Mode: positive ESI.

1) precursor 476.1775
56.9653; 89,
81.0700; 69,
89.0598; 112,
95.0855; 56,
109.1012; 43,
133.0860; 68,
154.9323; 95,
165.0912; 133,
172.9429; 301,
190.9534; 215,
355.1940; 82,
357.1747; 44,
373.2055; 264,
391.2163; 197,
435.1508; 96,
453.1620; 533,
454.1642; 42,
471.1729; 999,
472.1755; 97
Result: Small ions: 95.0855 C7H11+, 89.0598 C4H9O2+, 81.0700 C6H9+. No formula scored well. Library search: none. RT 280 s.

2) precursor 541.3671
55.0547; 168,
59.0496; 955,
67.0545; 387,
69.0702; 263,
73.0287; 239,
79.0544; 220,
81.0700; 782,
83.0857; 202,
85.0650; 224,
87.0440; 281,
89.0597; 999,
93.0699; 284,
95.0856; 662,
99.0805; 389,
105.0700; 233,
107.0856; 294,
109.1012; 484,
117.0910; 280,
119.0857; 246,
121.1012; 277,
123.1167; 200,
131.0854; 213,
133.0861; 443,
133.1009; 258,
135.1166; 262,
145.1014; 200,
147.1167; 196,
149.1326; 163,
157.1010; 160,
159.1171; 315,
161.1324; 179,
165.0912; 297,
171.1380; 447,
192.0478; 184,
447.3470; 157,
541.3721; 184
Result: Small ions: 171.1380 C10H19O2+, 161.1324 C12H17+, 159.1171 C12H15+, 157.1010 C12H13+, 149.1326 C11H17+, 147.1167 C11H15+, 145.1014 C11H13+, 135.1166 C10H15+, 131.0854 C10H11+, 123.1167 C9H15+, 121.1012 C9H13+, 119.0857 C9H11+, 117.0910 C6H13O2+, 109.1012 C8H13+, 107.0856 C8H11+, 105.0700 C8H9+, 99.0805 C6H11O+, 95.0856 C7H11+, 93.0699 C7H9+, 89.0597 C4H9O2+, 87.0440 C4H7O2+, 85.0650 C5H9O+, 83.0857 C6H11+, 81.0700 C6H9+, 79.0544 C6H7+, 73.0287 C3H5O2+, 69.0702 C5H9+, 67.0545 C5H7+, 59.0496 C3H7O+, 55.0547 C4H7+. Often a marker: 89.0597 (polyethylene glycol unit); isomers are possible. No formula scored well. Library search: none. RT 289 s.

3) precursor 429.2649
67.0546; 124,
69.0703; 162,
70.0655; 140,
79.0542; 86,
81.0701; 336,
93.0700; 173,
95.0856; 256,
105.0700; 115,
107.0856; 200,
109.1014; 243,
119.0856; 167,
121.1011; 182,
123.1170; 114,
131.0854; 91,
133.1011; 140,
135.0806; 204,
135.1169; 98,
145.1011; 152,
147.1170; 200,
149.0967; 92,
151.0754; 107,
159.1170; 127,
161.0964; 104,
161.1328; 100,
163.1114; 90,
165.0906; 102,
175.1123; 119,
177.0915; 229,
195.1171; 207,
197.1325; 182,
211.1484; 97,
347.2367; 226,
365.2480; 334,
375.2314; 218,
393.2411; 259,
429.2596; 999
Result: Losses from the precursor: CH2O2 + H2O to 365.2480. Small ions: 161.1328 C12H17+, 159.1170 C12H15+, 149.0967 C10H13O+, 147.1170 C11H15+, 145.1011 C11H13+, 135.1169 C10H15+, 135.0806 C9H11O+, 131.0854 C10H11+, 123.1170 C9H15+, 121.1011 C9H13+, 119.0856 C9H11+, 109.1014 C8H13+, 107.0856 C8H11+, 105.0700 C8H9+, 95.0856 C7H11+, 93.0700 C7H9+, 81.0701 C6H9+, 79.0542 C6H7+, 70.0655 C4H8N+, 69.0703 C5H9+, 67.0546 C5H7+. Often a marker: 70.0655 (proline immonium); isomers are possible. No formula scored well. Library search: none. RT 292 s.

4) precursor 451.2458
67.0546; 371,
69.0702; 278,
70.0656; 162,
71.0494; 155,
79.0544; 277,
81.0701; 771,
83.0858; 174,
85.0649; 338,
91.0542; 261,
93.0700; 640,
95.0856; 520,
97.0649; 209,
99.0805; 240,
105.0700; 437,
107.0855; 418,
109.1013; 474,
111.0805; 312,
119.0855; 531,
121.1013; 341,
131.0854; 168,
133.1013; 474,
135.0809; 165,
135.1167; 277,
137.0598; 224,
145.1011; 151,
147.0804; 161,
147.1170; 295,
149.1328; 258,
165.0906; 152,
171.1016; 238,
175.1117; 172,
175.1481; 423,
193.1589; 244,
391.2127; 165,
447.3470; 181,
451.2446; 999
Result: Small ions: 171.1016 C9H15O3+, 149.1328 C11H17+, 147.1170 C11H15+, 145.1011 C11H13+, 135.1167 C10H15+, 135.0809 C9H11O+, 131.0854 C10H11+, 121.1013 C9H13+, 119.0855 C9H11+, 111.0805 C7H11O+, 109.1013 C8H13+, 107.0855 C8H11+, 105.0700 C8H9+, 99.0805 C6H11O+, 97.0649 C6H9O+, 95.0856 C7H11+, 93.0700 C7H9+, 91.0542 C7H7+, 85.0649 C5H9O+, 83.0858 C6H11+, 81.0701 C6H9+, 79.0544 C6H7+, 71.0494 C4H7O+, 70.0656 C4H8N+, 69.0702 C5H9+, 67.0546 C5H7+. Often a marker: 91.0542 (benzyl or tropylium), 70.0656 (proline immonium); isomers are possible. No formula scored well. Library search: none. RT 292 s.

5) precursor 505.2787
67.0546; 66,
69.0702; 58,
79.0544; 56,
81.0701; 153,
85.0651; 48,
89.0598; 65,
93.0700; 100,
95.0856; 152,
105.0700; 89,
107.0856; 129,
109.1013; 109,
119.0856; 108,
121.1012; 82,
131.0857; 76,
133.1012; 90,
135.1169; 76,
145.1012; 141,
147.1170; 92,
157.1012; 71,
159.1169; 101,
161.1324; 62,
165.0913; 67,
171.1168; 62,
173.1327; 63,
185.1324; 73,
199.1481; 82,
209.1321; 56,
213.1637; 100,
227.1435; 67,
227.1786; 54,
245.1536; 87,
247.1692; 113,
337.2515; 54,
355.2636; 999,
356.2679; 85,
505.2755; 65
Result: Candidate ion formulas, none certain: C28H41O8+ (score 0.77, explains 96%). Assuming C28H41O8+: peaks explained: 355.2636 C24H35O2+, 337.2515 C24H33O+, 247.1692 C16H23O2+, 245.1536 C16H21O2+, 227.1786 C17H23+, 227.1435 C16H19O+, 213.1637 C16H21+, 209.1321 C16H17+, 199.1481 C15H19+, 185.1324 C14H17+, 173.1327 C13H17+, 171.1168 C13H15+, 165.0913 C10H13O2+, 161.1324 C12H17+, 159.1169 C12H15+, 157.1012 C12H13+, 147.1170 C11H15+, 145.1012 C11H13+, 135.1169 C10H15+, 131.0857 C10H11+, 121.1012 C9H13+, 119.0856 C9H11+, 109.1013 C8H13+, 107.0856 C8H11+, 105.0700 C8H9+, 95.0856 C7H11+, 93.0700 C7H9+, 85.0651 C5H9O+, 81.0701 C6H9+, 79.0544 C6H7+, 69.0702 C5H9+, 67.0546 C5H7+. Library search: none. RT 292 s.

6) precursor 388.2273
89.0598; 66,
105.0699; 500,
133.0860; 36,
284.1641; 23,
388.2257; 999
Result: Tentative composition C26H30NO2+. Confidence 0.63. RT 294 s.
Peak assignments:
- 105.0699 = C8H9+
- 284.1641 = C18H22NO2+
- 388.2257 = C26H30NO2+ (precursor)

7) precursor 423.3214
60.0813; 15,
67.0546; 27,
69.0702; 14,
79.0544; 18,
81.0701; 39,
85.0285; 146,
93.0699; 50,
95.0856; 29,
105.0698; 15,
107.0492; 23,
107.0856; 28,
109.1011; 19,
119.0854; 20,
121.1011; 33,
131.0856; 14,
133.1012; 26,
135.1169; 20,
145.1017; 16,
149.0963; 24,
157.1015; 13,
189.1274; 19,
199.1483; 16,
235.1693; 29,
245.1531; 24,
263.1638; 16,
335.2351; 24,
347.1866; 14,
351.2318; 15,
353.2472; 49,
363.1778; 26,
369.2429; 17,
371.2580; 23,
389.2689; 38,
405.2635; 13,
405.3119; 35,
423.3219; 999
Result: Tentative composition C24H43N2O4+. Confidence 0.75. RT 297 s.
Peak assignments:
- 60.0813 = C3H10N+
- 67.0546 = C5H7+
- 69.0702 = C5H9+
- 79.0544 = C6H7+
- 81.0701 = C6H9+
- 85.0285 = C4H5O2+
- 93.0699 = C7H9+
- 95.0856 = C7H11+
- 105.0698 = C8H9+
- 107.0492 = C7H7O+
- 107.0856 = C8H11+
- 109.1011 = C8H13+
- 119.0854 = C9H11+
- 121.1011 = C9H13+
- 131.0856 = C10H11+
- 135.1169 = C10H15+
- 145.1017 = C11H13+
- 149.0963 = C10H13O+
- 157.1015 = C12H13+
- 189.1274 = C13H17O+
- 199.1483 = C15H19+
- 235.1693 = C15H23O2+
- 263.1638 = C16H23O3+
- 405.3119 = C24H41N2O3+
- 423.3219 = C24H43N2O4+ (precursor)

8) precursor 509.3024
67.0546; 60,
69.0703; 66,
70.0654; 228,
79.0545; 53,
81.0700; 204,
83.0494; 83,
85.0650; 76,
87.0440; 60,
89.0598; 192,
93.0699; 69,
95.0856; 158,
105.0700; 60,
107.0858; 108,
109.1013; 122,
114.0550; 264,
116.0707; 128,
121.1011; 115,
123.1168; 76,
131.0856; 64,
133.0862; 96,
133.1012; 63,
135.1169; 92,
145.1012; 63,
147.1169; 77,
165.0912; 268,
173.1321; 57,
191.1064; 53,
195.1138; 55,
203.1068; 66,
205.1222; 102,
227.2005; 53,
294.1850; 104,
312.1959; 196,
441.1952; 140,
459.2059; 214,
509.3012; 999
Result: Small ions: 173.1321 C13H17+, 147.1169 C11H15+, 145.1012 C11H13+, 135.1169 C10H15+, 131.0856 C10H11+, 123.1168 C9H15+, 121.1011 C9H13+, 116.0707 C5H10NO2+, 114.0550 C5H8NO2+, 109.1013 C8H13+, 107.0858 C8H11+, 105.0700 C8H9+, 95.0856 C7H11+, 93.0699 C7H9+, 89.0598 C4H9O2+, 87.0440 C4H7O2+, 85.0650 C5H9O+, 83.0494 C5H7O+, 81.0700 C6H9+, 79.0545 C6H7+, 70.0654 C4H8N+, 69.0703 C5H9+, 67.0546 C5H7+. Often a marker: 89.0598 (polyethylene glycol unit), 70.0654 (proline immonium); isomers are possible. No formula scored well. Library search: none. RT 300 s.

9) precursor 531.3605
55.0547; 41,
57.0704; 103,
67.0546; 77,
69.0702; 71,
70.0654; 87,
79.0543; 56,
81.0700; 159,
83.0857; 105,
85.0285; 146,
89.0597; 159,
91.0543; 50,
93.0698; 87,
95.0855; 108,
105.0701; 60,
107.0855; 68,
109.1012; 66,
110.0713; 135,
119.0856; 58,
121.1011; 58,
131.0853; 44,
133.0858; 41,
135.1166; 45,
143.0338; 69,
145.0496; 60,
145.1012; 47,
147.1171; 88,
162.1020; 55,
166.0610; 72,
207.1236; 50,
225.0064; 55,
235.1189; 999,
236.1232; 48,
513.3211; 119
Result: Small ions: 162.1020 C9H12N3+, 147.1171 C11H15+, 145.0496 C6H9O4+, 121.1011 C9H13+, 119.0856 C9H11+, 110.0713 C5H8N3+, 109.1012 C8H13+, 107.0855 C8H11+, 105.0701 C8H9+, 95.0855 C7H11+, 93.0698 C7H9+, 89.0597 C4H9O2+, 85.0285 C4H5O2+, 83.0857 C6H11+, 81.0700 C6H9+, 79.0543 C6H7+, 70.0654 C4H8N+, 69.0702 C5H9+, 67.0546 C5H7+, 57.0704 C4H9+. Often a marker: 89.0597 (polyethylene glycol unit); isomers are possible. No formula scored well. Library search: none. RT 310 s.

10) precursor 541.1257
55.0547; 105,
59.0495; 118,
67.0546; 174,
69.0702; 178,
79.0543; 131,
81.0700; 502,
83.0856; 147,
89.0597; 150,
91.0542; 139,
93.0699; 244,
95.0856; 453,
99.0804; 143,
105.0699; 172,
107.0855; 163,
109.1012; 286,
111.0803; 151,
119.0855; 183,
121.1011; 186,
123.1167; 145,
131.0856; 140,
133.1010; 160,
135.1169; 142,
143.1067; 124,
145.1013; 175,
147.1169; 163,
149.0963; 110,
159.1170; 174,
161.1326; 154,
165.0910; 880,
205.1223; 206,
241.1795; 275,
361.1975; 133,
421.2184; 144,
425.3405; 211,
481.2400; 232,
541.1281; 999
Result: Small ions: 161.1326 C12H17+, 159.1170 C12H15+, 149.0963 C10H13O+, 147.1169 C11H15+, 145.1013 C11H13+, 143.1067 C8H15O2+, 135.1169 C10H15+, 131.0856 C10H11+, 123.1167 C9H15+, 121.1011 C9H13+, 119.0855 C9H11+, 111.0803 C7H11O+, 109.1012 C8H13+, 107.0855 C8H11+, 105.0699 C8H9+, 99.0804 C6H11O+, 95.0856 C7H11+, 93.0699 C7H9+, 91.0542 C7H7+, 89.0597 C4H9O2+, 83.0856 C6H11+, 81.0700 C6H9+, 79.0543 C6H7+, 69.0702 C5H9+, 67.0546 C5H7+, 59.0495 C3H7O+, 55.0547 C4H7+. Often a marker: 91.0542 (benzyl or tropylium), 89.0597 (polyethylene glycol unit); isomers are possible. Candidate ion formulas, none certain: C16H29O20+ (score 0.20, explains 90%); C17H25N4O16+ (score 0.17, explains 90%). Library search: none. RT 310 s.

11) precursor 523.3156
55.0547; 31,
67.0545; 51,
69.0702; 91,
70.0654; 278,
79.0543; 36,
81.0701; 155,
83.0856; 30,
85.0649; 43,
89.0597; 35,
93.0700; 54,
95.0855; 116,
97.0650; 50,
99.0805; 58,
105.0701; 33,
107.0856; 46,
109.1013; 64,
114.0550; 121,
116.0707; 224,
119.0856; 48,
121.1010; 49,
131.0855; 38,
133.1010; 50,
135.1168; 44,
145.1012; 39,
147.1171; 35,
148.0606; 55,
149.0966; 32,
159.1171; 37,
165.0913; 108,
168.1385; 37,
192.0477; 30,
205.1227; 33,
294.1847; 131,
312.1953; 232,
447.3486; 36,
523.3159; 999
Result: Small ions: 168.1385 C10H18NO+, 159.1171 C12H15+, 149.0966 C10H13O+, 148.0606 C5H10NO4+, 147.1171 C11H15+, 145.1012 C11H13+, 135.1168 C10H15+, 131.0855 C10H11+, 121.1010 C9H13+, 119.0856 C9H11+, 116.0707 C5H10NO2+, 114.0550 C5H8NO2+, 109.1013 C8H13+, 107.0856 C8H11+, 105.0701 C8H9+, 99.0805 C6H11O+, 97.0650 C6H9O+, 95.0855 C7H11+, 93.0700 C7H9+, 89.0597 C4H9O2+, 85.0649 C5H9O+, 83.0856 C6H11+, 81.0701 C6H9+, 79.0543 C6H7+, 70.0654 C4H8N+, 69.0702 C5H9+, 67.0545 C5H7+, 55.0547 C4H7+. Often a marker: 70.0654 (proline immonium); isomers are possible. Candidate ion formulas, none certain: C31H43N2O5+ (score 0.19, explains 100%). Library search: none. RT 315 s.

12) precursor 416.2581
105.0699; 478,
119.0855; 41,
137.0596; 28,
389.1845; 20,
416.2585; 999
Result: Tentative composition C28H34NO2+. Confidence 0.80. RT 326 s.
Peak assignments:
- 105.0699 = C8H9+
- 119.0855 = C9H11+
- 137.0596 = C8H9O2+
- 416.2585 = C28H34NO2+ (precursor)

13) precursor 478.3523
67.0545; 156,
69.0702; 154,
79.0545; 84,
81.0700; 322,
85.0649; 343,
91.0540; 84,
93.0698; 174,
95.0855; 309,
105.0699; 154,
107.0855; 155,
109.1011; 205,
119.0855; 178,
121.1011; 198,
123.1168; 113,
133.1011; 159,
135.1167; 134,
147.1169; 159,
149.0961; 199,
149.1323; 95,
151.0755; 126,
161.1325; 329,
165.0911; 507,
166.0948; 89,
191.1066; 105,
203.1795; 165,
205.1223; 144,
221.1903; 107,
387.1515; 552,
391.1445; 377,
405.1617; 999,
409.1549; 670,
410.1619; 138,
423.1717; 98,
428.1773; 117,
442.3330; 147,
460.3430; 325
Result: Tentative composition C28H48NO5+. Confidence 0.59. RT 327 s.
Peak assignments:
- 67.0545 = C5H7+
- 69.0702 = C5H9+
- 79.0545 = C6H7+
- 81.0700 = C6H9+
- 85.0649 = C5H9O+
- 91.0540 = C7H7+
- 93.0698 = C7H9+
- 95.0855 = C7H11+
- 105.0699 = C8H9+
- 107.0855 = C8H11+
- 109.1011 = C8H13+
- 119.0855 = C9H11+
- 121.1011 = C9H13+
- 123.1168 = C9H15+
- 135.1167 = C10H15+
- 147.1169 = C11H15+
- 149.0961 = C10H13O+
- 149.1323 = C11H17+
- 151.0755 = C9H11O2+
- 161.1325 = C12H17+
- 165.0911 = C10H13O2+
- 191.1066 = C12H15O2+
- 203.1795 = C15H23+
- 205.1223 = C13H17O2+
- 221.1903 = C15H25O+
- 442.3330 = C28H44NO3+
- 460.3430 = C28H46NO4+

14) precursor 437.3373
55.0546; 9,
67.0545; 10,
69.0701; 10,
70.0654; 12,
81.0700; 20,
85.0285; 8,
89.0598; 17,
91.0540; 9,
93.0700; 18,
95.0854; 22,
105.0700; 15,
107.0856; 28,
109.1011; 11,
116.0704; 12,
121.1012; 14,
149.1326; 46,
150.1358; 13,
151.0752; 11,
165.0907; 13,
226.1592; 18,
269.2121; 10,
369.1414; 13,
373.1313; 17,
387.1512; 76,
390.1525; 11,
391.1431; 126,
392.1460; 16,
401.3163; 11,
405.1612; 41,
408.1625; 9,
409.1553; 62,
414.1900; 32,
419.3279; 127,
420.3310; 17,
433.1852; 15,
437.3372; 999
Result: Tentative composition C25H45N2O4+. RT 334 s.

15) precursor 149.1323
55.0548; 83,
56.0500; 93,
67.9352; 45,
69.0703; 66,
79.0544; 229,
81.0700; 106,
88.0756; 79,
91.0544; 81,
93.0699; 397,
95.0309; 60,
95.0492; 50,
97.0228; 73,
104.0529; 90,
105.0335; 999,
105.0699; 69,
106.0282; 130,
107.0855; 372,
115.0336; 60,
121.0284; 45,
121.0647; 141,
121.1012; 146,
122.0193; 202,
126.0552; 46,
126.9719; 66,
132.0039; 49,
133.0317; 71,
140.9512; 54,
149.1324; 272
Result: The ion is C11H17+. A better scan would help confirm this. RT 334 s.

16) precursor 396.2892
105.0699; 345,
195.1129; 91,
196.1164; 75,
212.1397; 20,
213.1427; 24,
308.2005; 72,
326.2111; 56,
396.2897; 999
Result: Likely formula C26H37NO2 ([M+H]+, ion C26H38NO2+). Confidence 0.85. RT 338 s.
Peak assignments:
- 105.0699 = C8H9+
- 308.2005 = C21H26NO+
- 326.2111 = C21H28NO2+
- 396.2897 = C26H38NO2+ (precursor)

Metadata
Organism or sample type: Homo sapiens
Acquired on: Q Exactive
Study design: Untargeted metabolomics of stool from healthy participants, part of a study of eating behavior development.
Clinical group: healthy
Material: stool
Method: C18 RP-UHPLC, Q Exactive, positive mode
Extract: ethanol-water (9:1)
Data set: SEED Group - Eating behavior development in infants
